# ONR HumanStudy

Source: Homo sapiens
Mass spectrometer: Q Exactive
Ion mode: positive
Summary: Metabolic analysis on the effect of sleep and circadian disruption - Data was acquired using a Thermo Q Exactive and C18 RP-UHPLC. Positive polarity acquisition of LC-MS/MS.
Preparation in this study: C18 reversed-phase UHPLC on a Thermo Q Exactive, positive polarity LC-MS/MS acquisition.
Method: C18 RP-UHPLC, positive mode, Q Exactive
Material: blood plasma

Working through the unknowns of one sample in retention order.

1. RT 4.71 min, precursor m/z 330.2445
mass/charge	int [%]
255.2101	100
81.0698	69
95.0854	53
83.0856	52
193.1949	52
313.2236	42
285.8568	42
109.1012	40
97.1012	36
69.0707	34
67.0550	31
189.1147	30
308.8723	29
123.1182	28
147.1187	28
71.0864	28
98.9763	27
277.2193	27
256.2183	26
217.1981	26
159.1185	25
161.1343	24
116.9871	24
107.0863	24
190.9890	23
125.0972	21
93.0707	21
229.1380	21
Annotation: Ranked ion formulas (unconfirmed): C21H32NO2+ 0.26. Small ions: 109.1012 C8H13+, 107.0863 C8H11+, 97.1012 C7H13+, 95.0854 C7H11+, 93.0707 C7H9+, 83.0856 C6H11+, 81.0698 C6H9+, 71.0864 C5H11+, 69.0707 C5H9+, 67.0550 C5H7+.

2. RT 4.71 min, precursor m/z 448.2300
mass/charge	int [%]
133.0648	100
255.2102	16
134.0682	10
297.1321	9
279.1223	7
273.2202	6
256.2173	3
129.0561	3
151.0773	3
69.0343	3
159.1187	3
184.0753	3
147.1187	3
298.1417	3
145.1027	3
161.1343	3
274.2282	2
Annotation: Ion formula probably C24H34NO7+. This scan alone may not settle the call. Confidence 0.78.
Peak assignments: m/z 297.1321 C15H21O6+ loss of C9H13NO | m/z 279.1223 C15H19O5+ loss of C9H15NO2 | m/z 273.2202 C19H29O+ loss of C5H5NO6 | m/z 255.2102 C19H27+ loss of C5H7NO7 | m/z 133.0648 C9H9O+

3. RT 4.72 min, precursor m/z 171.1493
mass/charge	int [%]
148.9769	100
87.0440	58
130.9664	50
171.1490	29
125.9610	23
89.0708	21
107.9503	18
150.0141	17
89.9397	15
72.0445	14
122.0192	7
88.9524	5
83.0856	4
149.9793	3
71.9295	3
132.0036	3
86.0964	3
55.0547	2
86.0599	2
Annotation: Ion formula probably C9H19N2O+. Some main peaks are unassigned, so the spectrum may be mixed.

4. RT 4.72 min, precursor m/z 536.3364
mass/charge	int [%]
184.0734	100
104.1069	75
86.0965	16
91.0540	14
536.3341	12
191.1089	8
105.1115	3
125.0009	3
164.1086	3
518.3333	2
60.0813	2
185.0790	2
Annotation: Tentatively the lipid LPC 18:2;O (C26H50NO8P, [M+H]+). Confidence 0.93.
Peak assignments: m/z 536.3341 C26H51NO8P+ precursor | m/z 184.0734 C5H15NO4P+ | m/z 104.1069 C5H14NO+ | m/z 91.0540 C7H7+ | m/z 86.0965 C5H12N+

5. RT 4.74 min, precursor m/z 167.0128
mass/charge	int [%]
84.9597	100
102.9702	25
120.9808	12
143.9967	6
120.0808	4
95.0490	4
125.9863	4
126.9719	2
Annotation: Reads as inorganic or metal-containing ion. Confidence 0.80.

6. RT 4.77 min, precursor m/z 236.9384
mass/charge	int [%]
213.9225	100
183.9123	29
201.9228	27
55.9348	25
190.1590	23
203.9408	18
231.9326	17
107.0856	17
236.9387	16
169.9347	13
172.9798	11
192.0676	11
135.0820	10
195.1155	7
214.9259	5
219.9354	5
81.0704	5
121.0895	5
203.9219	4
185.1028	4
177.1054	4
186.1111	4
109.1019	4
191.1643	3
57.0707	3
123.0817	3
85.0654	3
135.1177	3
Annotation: Reads as inorganic or metal-containing ion. Confidence 0.80.

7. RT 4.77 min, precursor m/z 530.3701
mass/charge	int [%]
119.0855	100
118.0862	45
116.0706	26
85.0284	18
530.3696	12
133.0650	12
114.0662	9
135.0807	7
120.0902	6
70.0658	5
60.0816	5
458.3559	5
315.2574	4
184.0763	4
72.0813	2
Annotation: Small ions: 135.0807 C9H11O+, 119.0855 C9H11+, 118.0862 C5H12NO2+, 116.0706 C5H10NO2+, 85.0284 C4H5O2+, 70.0658 C4H8N+, 60.0816 C3H10N+.

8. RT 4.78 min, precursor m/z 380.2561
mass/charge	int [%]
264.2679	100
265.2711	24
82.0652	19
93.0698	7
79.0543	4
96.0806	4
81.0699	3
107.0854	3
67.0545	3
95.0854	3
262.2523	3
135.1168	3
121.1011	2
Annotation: Likely the lipid SPBP 18:1;O2 (C18H38NO5P, [M+H]+).
